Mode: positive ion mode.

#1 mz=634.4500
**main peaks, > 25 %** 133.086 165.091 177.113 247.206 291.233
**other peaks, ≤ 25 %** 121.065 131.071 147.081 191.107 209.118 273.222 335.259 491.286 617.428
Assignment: Fragment formulas: 291.233 C19H31O2+, 247.206 C17H27O+, 133.086 C6H13O3+. Tentatively Nonoxynol-9, CCCCCCCCCc1ccc(OCCOCCOCCOCCOCCOCCOCCOCCOCCO)cc1 (C33H60O10, [M+NH4]+). Estimated probability 0.52. Eluted at 6.5 min.
Candidates for C33H60O10 [M+NH4]+, with the chance of each: Nonoxynol-9, CCCCCCCCCc1ccc(OCCOCCOCCOCCOCCOCCOCCOCCOCCO)cc1 (0.52); CCC(C)CCC(CC)c1ccc(OCCOCCOCCOCCOCCOCCOCCOCCOCCO)cc1 (0.07); CCC(C)CC(C)(CC)c1ccc(OCCOCCOCCOCCOCCOCCOCCOCCOCCO)cc1 (0.06); CCCCCCC(C)(C)c1ccc(OCCOCCOCCOCCOCCOCCOCCOCCOCCO)cc1 (0.05); something else (0.30)

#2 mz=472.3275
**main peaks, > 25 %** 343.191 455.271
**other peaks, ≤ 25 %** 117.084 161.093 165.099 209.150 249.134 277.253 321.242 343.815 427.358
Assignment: Composition C25H46NO7+; not identified further. This scan alone may not settle the call. Much of the strong signal is not assigned to this ion. Eluted at 6.5 min.

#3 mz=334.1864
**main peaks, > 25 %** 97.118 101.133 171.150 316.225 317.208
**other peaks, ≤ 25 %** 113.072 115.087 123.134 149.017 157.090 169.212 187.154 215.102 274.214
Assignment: Composition C15H28NO7+; not identified further. This scan alone may not settle the call. Eluted at 6.5 min.

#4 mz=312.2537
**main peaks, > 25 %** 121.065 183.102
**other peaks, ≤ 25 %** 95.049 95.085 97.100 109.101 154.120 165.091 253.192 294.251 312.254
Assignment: [M+NH4]+ of C18H30O3, probably NP-40, CC(C)(C)CC(C)(C)c1ccc(OCCOCCO)cc1. Estimated probability 0.75. Eluted at 6.6 min.
Candidates for C18H30O3 [M+NH4]+, with the chance of each: NP-40, CC(C)(C)CC(C)(C)c1ccc(OCCOCCO)cc1 (0.75); something else (0.25)

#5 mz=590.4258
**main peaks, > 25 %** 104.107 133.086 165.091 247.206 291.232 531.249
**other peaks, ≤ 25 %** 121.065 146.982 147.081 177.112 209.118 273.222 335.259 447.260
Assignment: Composition C31H60NO9+; not identified further. Estimated probability 0.98. Eluted at 6.6 min.

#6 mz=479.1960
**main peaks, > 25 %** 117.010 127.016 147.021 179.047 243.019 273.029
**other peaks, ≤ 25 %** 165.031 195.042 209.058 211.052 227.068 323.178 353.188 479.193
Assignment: Likely formula C21H36O8P2 ([M+H]+, ion C21H37O8P2+). Estimated probability 0.81. Eluted at 6.6 min.
Candidates for C21H36O8P2 [M+H]+, with the chance of each: COP(=O)(OC)OCC1(CO)COP(Oc2ccc(C(C)(C)C)cc2C(C)(C)C)OC1 (in silico) (0.13); something else (0.87)

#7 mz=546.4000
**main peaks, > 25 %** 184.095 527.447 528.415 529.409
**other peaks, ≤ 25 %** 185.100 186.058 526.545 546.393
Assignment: Composition C29H56NO8+; not identified further. This scan alone may not settle the call. Much of the strong signal is not assigned to this ion. Eluted at 6.7 min.

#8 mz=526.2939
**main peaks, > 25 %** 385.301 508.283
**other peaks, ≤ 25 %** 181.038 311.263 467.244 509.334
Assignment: Neutral losses: H2O to 508.283. [M+H]+ of C30H35N7O2; a weak lead is Almonertinib, C=CC(=O)Nc1cc(Nc2nccc(-c3cn(C4CC4)c4ccccc34)n2)c(OC)cc1N(C)CCN(C)C or something close to it. This scan alone may not settle the call. Estimated probability 0.64. Eluted at 6.8 min.
Candidates for C30H35N7O2 [M+H]+, with the chance of each: Almonertinib, C=CC(=O)Nc1cc(Nc2nccc(-c3cn(C4CC4)c4ccccc34)n2)c(OC)cc1N(C)CCN(C)C (0.18); something else (0.82)

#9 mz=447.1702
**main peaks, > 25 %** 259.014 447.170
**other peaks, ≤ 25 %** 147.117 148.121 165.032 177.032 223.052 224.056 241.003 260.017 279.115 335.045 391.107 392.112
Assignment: Neutral losses: C4H8 to 391.107. By mass alone: 147.117 C11H15+. Eluted at 6.8 min.

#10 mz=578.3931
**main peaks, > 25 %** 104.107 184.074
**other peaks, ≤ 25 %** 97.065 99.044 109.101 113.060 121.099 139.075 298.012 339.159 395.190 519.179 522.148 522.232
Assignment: By mass alone: 113.060 C6H9O2+, 109.101 C8H13+, 104.107 C5H14NO+. Possible markers: 104.107 (choline). Eluted at 6.9 min.

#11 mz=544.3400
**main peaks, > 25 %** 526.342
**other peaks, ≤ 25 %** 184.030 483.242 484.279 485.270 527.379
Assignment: Composition C28H51NO7P+; not identified further. This scan alone may not settle the call. Much of the strong signal is not assigned to this ion. Eluted at 6.9 min.

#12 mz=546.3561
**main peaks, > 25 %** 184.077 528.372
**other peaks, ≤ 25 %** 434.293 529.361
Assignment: Ion formula probably C28H53NO7P+. Much of the strong signal is not assigned to this ion. Eluted at 7.1 min.

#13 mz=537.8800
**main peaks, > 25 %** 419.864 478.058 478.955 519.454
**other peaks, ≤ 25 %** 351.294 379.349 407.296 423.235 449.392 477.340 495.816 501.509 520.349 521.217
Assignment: Reads as inorganic or metal-containing ion. This scan alone may not settle the call. Estimated probability 0.78. Eluted at 7.2 min.

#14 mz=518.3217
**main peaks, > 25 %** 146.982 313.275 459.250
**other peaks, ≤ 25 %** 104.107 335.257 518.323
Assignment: Neutral losses: C3H9N to 459.250. Assigned ions: 459.250 C21H41NaO7P+, 313.275 C19H37O3+, 146.982 C2H5NaO4P+. Tentatively the lipid LPC 16:0 (C24H50NO7P, [M+Na]+). Estimated probability 0.64. Eluted at 7.2 min.

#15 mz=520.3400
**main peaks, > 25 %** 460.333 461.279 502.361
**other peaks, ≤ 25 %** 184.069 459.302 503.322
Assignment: Ion formula probably C26H51NO7P+. This scan alone may not settle the call. Eluted at 7.3 min.

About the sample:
Mass spectrometer: LTQ Velos ETD
Method: LC-MS/MS lipidomics, positive mode
Run type: pooled QC
Study: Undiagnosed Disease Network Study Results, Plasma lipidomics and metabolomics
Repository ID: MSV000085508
